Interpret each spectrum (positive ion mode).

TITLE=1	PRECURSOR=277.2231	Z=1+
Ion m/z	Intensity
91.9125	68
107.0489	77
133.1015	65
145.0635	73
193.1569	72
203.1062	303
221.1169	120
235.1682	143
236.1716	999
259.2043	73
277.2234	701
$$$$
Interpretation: Ion formula C15H30N2NaO+; adduct and structure open. Another ion of the same compound would help confirm this. Much of the strong signal is not assigned to this ion. RT = 617 s

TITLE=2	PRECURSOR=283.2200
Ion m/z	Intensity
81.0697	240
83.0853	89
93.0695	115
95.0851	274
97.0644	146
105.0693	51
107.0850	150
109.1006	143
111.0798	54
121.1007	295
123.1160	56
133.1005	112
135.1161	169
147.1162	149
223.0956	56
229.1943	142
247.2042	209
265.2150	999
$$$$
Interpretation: Low-mass fragments fit 135.1161 C10H15+, 123.1160 C9H15+, 121.1007 C9H13+, 109.1006 C8H13+, 107.0850 C8H11+, 95.0851 C7H11+, 93.0695 C7H9+, 83.0853 C6H11+, 81.0697 C6H9+. RT = 617 s

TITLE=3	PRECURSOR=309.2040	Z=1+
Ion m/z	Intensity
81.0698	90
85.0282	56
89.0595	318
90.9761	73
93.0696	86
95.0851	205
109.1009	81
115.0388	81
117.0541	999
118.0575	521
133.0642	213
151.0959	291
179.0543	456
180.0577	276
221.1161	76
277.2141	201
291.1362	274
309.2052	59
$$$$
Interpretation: Tentative composition C18H29O4+. This scan alone may not settle the call. RT = 618 s.
Peak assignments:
- 309.2052: C18H29O4+ (precursor)
- 221.1161: C13H17O3+ loss of C5H12O
- 151.0959: C6H15O4+ loss of C12H14
- 133.0642: C9H9O+ loss of C9H20O3
- 117.0541: C5H9O3+ loss of C13H20O
- 115.0388: C5H7O3+ loss of C13H22O
- 109.1009: C8H13+
- 95.0851: C7H11+
- 93.0696: C7H9+
- 85.0282: C4H5O2+
- 81.0698: C6H9+

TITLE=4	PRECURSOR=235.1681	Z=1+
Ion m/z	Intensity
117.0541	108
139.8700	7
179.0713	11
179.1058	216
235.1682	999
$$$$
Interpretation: Ion C15H23O2+, likely [M+H]+ of C15H22O2; structure open. RT = 618 s.
Peak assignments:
- 235.1682: C15H23O2+ (precursor)
- 179.1058: C11H15O2+ loss of C4H8

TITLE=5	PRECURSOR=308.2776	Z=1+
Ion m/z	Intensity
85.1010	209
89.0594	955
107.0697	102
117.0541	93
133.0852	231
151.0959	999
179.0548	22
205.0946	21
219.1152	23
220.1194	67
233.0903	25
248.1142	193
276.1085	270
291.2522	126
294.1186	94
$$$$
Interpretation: Tentatively 2-[2-(2-decoxyethoxy)ethoxy]ethanol, CCCCCCCCCCOCCOCCOCCO or a related isomer (C16H34O4, [M+NH4]+). Class: Organooxygen compounds. RT = 619 s.
Chance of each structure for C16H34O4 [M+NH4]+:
- 2-[2-(2-decoxyethoxy)ethoxy]ethanol, CCCCCCCCCCOCCOCCOCCO 0.54
- 2-[2-[2-(8-methylnonoxy)ethoxy]ethoxy]ethanol, CC(C)CCCCCCCOCCOCCOCCO 0.11
- none of these 0.35
Peak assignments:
- 291.2522: C16H35O4+ loss of NH3
- 151.0959: C6H15O4+ loss of C10H23N
- 117.0541: C5H9O3+ loss of C11H29NO
- 107.0697: C4H11O3+
- 85.1010: C6H13+

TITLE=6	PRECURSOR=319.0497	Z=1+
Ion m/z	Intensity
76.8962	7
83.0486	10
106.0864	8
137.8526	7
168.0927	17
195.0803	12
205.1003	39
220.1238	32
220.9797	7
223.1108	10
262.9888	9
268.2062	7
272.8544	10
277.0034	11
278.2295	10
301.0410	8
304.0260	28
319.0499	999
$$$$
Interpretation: Reads as calcium adduct ion (CaC14H16N2O2Cl+). RT = 620 s

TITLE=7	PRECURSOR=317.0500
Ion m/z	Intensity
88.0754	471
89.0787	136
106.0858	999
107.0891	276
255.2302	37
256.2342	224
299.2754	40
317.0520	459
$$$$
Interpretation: Low-mass fragments fit 106.0858 C4H12NO2+, 88.0754 C4H10NO+. RT = 620 s

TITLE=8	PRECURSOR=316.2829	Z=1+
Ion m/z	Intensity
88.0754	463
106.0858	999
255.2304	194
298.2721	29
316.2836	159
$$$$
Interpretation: [M+H]+ of C18H37NO3; probably N,N-bis(2-hydroxyethyl)tetradecanamide, CCCCCCCCCCCCCC(=O)N(CCO)CCO or a near isomer. Class: Fatty Acyls. RT = 621 s.
Chance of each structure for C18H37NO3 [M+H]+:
- N,N-bis(2-hydroxyethyl)tetradecanamide, CCCCCCCCCCCCCC(=O)N(CCO)CCO 0.73
- none of these 0.27
Peak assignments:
- 316.2836: C18H38NO3+ (precursor)
- 255.2304: C16H31O2+ loss of C2H7NO
- 106.0858: C4H12NO2+
- 88.0754: C4H10NO+

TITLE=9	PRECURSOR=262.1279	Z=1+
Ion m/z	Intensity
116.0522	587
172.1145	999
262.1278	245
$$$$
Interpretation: Tentative composition C12H24NOS2+. RT = 622 s.
Chance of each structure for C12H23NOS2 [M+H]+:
- CCCCN(CCCC)C(=S)SCC(C)=O (in silico) 0.14
- none of these 0.86
Peak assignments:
- 262.1278: C12H24NOS2+ (precursor)
- 172.1145: C9H18NS+ loss of C3H6OS
- 116.0522: C5H10NS+ loss of C7H14OS

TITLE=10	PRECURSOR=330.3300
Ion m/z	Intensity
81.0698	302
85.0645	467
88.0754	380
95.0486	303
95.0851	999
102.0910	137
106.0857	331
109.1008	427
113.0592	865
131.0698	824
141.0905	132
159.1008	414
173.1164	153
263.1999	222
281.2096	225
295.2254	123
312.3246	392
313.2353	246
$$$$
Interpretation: Low-mass fragments fit 113.0592 C6H9O2+, 109.1008 C8H13+, 106.0857 C4H12NO2+, 102.0910 C5H12NO+, 95.0851 C7H11+, 95.0486 C6H7O+, 88.0754 C4H10NO+, 85.0645 C5H9O+, 81.0698 C6H9+. RT = 623 s

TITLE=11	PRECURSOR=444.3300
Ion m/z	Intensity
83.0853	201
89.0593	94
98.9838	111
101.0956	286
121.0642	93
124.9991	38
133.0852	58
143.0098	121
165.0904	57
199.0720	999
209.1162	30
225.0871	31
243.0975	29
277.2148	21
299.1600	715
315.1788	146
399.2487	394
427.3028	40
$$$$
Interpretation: Ion C24H46NO6+, likely [M+NH4]+ of C24H42O6; structure open. Much of the strong signal is not assigned to this ion. RT = 624 s

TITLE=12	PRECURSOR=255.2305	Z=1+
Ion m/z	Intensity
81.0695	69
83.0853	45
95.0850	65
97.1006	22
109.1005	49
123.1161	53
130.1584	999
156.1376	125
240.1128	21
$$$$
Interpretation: Tentative composition C16H31O2+. RT = 633 s

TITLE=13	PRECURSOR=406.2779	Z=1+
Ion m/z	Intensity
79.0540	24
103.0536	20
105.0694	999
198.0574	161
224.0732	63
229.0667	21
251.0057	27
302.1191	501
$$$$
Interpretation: Tentatively CCCCCCOC(=O)C(O)(CC(=O)OCCCC)CC(=O)OCCCC or a related isomer (C20H36O7, [M+NH4]+). Class: Carboxylic acids and derivatives. This scan alone may not settle the call. RT = 633 s.
Chance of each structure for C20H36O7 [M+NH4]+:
- CCCCCCOC(=O)C(O)(CC(=O)OCCCC)CC(=O)OCCCC 0.22
- CCCCCCOC(=O)CC(O)(CC(=O)OCCCC)C(=O)OCCCC (in silico) 0.09
- none of these 0.69
Peak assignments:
- 105.0694: C8H9+

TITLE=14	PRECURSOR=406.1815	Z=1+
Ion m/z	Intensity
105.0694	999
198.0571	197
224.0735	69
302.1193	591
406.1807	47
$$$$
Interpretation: Low-mass fragments fit 105.0694 C8H9+. Formula candidates: C25H28NO2S+ 0.41. RT = 634 s

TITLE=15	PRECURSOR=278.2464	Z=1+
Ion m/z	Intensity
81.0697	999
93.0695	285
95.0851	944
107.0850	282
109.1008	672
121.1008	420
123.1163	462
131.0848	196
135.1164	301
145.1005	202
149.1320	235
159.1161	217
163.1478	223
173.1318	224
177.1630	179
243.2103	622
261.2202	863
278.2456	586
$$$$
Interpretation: Likely the lipid FA 18:3 amide (C18H31NO, [M+H]+). RT = 638 s.
Peak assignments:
- 278.2456: C18H32NO+ (precursor)
- 261.2202: C18H29O+ loss of NH3
- 243.2103: C18H27+ loss of H2O + NH3
- 177.1630: C13H21+ loss of C5H11NO
- 163.1478: C12H19+ loss of C6H13NO
- 149.1320: C11H17+ loss of C7H15NO
- 145.1005: C11H13+ loss of C7H19NO
- 135.1164: C10H15+ loss of C8H17NO
- 131.0848: C10H11+ loss of C8H21NO
- 123.1163: C9H15+ loss of C9H17NO
- 121.1008: C9H13+ loss of C9H19NO
- 109.1008: C8H13+ loss of C10H19NO
- 107.0850: C8H11+ loss of C10H21NO
- 95.0851: C7H11+ loss of C11H21NO
- 93.0695: C7H9+ loss of C11H23NO
- 81.0697: C6H9+ loss of C12H23NO

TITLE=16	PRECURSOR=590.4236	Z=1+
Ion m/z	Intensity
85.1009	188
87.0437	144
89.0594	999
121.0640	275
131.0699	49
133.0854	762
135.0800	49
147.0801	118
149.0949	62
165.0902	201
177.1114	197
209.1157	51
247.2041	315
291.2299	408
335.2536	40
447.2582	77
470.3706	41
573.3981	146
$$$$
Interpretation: Tentatively CCCCCCCCCc1ccc(OCCOCCOCCOCCOCCOCCOCCOCCO)cc1 or a related isomer (C31H56O9, [M+NH4]+). Class: Phenol ethers. RT = 640 s.
Chance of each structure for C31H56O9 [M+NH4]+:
- CCCCCCCCCc1ccc(OCCOCCOCCOCCOCCOCCOCCOCCO)cc1 0.30
- CCCCCCC(C)(C)c1ccc(OCCOCCOCCOCCOCCOCCOCCOCCO)cc1 0.20
- none of these 0.50
Peak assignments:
- 573.3981: C31H57O9+ loss of NH3
- 447.2582: C22H39O9+ loss of C9H21N
- 291.2299: C19H31O2+
- 247.2041: C17H27O+
- 209.1157: C12H17O3+
- 165.0902: C10H13O2+
- 149.0949: C10H13O+
- 147.0801: C10H11O+
- 135.0800: C9H11O+
- 131.0699: C6H11O3+
- 121.0640: C8H9O+
- 87.0437: C4H7O2+
- 85.1009: C6H13+

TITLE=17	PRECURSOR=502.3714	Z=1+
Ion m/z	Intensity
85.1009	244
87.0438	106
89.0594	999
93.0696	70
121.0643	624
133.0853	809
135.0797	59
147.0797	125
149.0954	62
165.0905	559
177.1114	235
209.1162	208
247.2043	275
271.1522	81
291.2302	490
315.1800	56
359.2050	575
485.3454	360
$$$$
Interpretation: Tentatively CCCCCCCCCc1ccc(OCCOCCOCCOCCOCCOCCO)cc1 or a related isomer (C27H48O7, [M+NH4]+). Class: Benzene and substituted derivatives. RT = 641 s.
Chance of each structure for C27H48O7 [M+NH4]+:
- CCCCCCC(C)(C)c1ccc(OCCOCCOCCOCCOCCOCCO)cc1 0.21
- CCCCCCCCCc1ccc(OCCOCCOCCOCCOCCOCCO)cc1 0.14
- none of these 0.65
Peak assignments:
- 485.3454: C27H49O7+ loss of NH3
- 359.2050: C18H31O7+ loss of C9H21N
- 315.1800: C16H27O6+ loss of C11H25NO
- 271.1522: C14H23O5+
- 247.2043: C17H27O+
- 209.1162: C12H17O3+
- 165.0905: C10H13O2+
- 149.0954: C10H13O+
- 147.0797: C10H11O+
- 135.0797: C9H11O+
- 121.0643: C8H9O+
- 93.0696: C7H9+
- 87.0438: C4H7O2+
- 85.1009: C6H13+

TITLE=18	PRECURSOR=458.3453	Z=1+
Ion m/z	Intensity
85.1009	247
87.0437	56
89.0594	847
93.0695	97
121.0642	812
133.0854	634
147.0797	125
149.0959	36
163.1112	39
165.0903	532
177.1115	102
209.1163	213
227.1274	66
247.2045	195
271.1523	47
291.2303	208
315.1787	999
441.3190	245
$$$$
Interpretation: Tentatively CCCCCCCCCc1ccc(OCCOCCOCCOCCOCCO)cc1 or a related isomer (C25H44O6, [M+NH4]+). Class: Benzene and substituted derivatives. RT = 641 s.
Chance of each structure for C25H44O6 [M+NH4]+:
- CCCCCCC(C)(C)c1ccc(OCCOCCOCCOCCOCCO)cc1 0.28
- CCCCCCCCCc1ccc(OCCOCCOCCOCCOCCO)cc1 0.14
- none of these 0.58
Peak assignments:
- 441.3190: C25H45O6+ loss of NH3
- 315.1787: C16H27O6+ loss of C9H21N
- 271.1523: C14H23O5+ loss of C11H25NO
- 247.2045: C17H27O+
- 227.1274: C12H19O4+
- 209.1163: C12H17O3+
- 165.0903: C10H13O2+
- 147.0797: C10H11O+
- 121.0642: C8H9O+
- 93.0695: C7H9+
- 87.0437: C4H7O2+
- 85.1009: C6H13+

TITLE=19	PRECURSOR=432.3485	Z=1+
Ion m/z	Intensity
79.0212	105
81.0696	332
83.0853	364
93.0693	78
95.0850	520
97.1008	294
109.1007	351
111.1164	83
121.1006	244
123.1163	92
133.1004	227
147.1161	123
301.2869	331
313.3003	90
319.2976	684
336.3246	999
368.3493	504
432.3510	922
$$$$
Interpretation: Tentative composition C24H50NO3S+. RT = 641 s.
Peak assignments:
- 432.3510: C24H50NO3S+ (precursor)
- 368.3493: C23H46NO2+ loss of CH4OS
- 336.3246: C22H42NO+ loss of C2H8O2S
- 319.2976: C22H39O+ loss of C2H11NO2S
- 301.2869: C22H37+ loss of C2H13NO3S
- 147.1161: C11H15+
- 133.1004: C10H13+
- 123.1163: C9H15+
- 121.1006: C9H13+
- 111.1164: C8H15+
- 109.1007: C8H13+
- 97.1008: C7H13+
- 95.0850: C7H11+
- 93.0693: C7H9+
- 83.0853: C6H11+
- 81.0696: C6H9+
- 79.0212: C2H7OS+

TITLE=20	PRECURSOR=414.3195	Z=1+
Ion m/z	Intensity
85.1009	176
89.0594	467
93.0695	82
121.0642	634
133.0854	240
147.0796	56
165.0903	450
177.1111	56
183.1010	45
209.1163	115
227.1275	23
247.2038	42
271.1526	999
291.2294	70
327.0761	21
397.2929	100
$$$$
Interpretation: Ion C23H44NO5+, likely [M+NH4]+ of C23H40O5; structure open. RT = 642 s.
Chance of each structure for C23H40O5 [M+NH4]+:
- CCCCCCC(C)(C)c1ccc(OCCOCCOCCOCCO)cc1 0.30
- none of these 0.70
Peak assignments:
- 397.2929: C23H41O5+ loss of NH3
- 271.1526: C14H23O5+ loss of C9H21N
- 209.1163: C12H17O3+
- 183.1010: C10H15O3+
- 165.0903: C10H13O2+
- 147.0796: C10H11O+
- 121.0642: C8H9O+
- 93.0695: C7H9+
- 85.1009: C6H13+

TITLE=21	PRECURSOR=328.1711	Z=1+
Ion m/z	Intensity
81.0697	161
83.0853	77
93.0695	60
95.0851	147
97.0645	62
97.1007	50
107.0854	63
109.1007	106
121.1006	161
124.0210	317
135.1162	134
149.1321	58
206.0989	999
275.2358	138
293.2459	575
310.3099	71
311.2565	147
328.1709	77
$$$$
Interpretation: Low-mass fragments fit 149.1321 C11H17+, 135.1162 C10H15+, 121.1006 C9H13+, 109.1007 C8H13+, 107.0854 C8H11+, 97.1007 C7H13+, 97.0645 C6H9O+, 95.0851 C7H11+, 93.0695 C7H9+, 83.0853 C6H11+, 81.0697 C6H9+. RT = 642 s

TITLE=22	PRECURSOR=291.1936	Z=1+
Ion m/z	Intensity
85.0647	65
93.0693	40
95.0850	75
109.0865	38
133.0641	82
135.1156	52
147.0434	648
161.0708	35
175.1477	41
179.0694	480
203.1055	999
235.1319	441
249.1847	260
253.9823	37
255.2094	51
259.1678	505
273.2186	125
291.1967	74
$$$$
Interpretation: [M+H]+ of C18H26O3; best candidate, uncertain: COC(=O)C=Cc1cc(C(C)(C)C)c(O)c(C(C)(C)C)c1. Class: Cinnamic acids and derivatives. RT = 643 s.
Chance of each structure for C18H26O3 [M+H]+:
- COC(=O)C=Cc1cc(C(C)(C)C)c(O)c(C(C)(C)C)c1 0.57
- COC(=O)C=Cc1cc(C(C)(C)C)cc(C(C)(C)C)c1O 0.09
- none of these 0.34
Peak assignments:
- 291.1967: C18H27O3+ (precursor)
- 259.1678: C17H23O2+ loss of CH4O
- 249.1847: C16H25O2+ loss of C2H2O
- 235.1319: C14H19O3+ loss of C4H8
- 203.1055: C13H15O2+ loss of C5H12O
- 179.0694: C10H11O3+ loss of C8H16
- 175.1477: C13H19+ loss of C5H8O3
- 147.0434: C9H7O2+ loss of C9H20O
- 135.1156: C10H15+ loss of C8H12O3
- 133.0641: C9H9O+ loss of C9H18O2
- 95.0850: C7H11+ loss of C11H16O3
- 93.0693: C7H9+ loss of C11H18O3
- 85.0647: C5H9O+

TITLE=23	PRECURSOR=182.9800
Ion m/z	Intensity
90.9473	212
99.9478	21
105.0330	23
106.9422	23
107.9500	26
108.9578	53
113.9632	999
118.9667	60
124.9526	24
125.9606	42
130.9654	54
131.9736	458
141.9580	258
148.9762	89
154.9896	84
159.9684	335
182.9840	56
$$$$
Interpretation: Reads as inorganic or metal-containing ion. RT = 645 s

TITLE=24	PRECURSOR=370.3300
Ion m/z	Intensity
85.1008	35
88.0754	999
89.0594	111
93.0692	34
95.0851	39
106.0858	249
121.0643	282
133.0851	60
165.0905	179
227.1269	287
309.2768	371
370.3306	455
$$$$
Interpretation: A weak lead: FA 18:1 amide of diethanolamine, C22H43NO3, [M+H]+. RT = 646 s.
Peak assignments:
- 370.3306: C22H44NO3+ (precursor)
- 309.2768: C20H37O2+ loss of C2H7NO
- 165.0905: C10H13O2+
- 121.0643: C8H9O+
- 106.0858: C4H12NO2+
- 88.0754: C4H10NO+

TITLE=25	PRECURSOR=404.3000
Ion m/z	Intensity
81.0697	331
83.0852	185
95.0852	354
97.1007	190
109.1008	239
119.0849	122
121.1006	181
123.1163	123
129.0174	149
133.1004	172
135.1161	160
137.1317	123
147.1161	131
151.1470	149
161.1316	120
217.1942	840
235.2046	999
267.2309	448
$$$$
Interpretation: Ion C21H42NO6+, likely [M+NH4]+ of C21H38O6; structure open. RT = 649 s.
Peak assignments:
- 267.2309: C17H31O2+ loss of C4H11NO4
- 217.1942: C16H25+ loss of C5H17NO6
- 161.1316: C12H17+
- 151.1470: C11H19+
- 147.1161: C11H15+
- 137.1317: C10H17+
- 135.1161: C10H15+
- 133.1004: C10H13+
- 129.0174: C5H5O4+
- 123.1163: C9H15+
- 121.1006: C9H13+
- 119.0849: C9H11+
- 109.1008: C8H13+
- 97.1007: C7H13+
- 95.0852: C7H11+
- 83.0852: C6H11+
- 81.0697: C6H9+

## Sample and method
Source given for the study: environmental samples
Instrument: Q Exactive
Study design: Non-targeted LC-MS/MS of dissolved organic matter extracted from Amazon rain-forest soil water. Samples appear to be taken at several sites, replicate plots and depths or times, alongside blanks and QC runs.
Sample metadata: material: soil dissolved organic matter; method: C18 reverse phase, positive mode, Q Exactive; setting: Amazon rain-forest soil; extract: solid phase extraction (PPL), methanol
Project: Soil DOM
Repository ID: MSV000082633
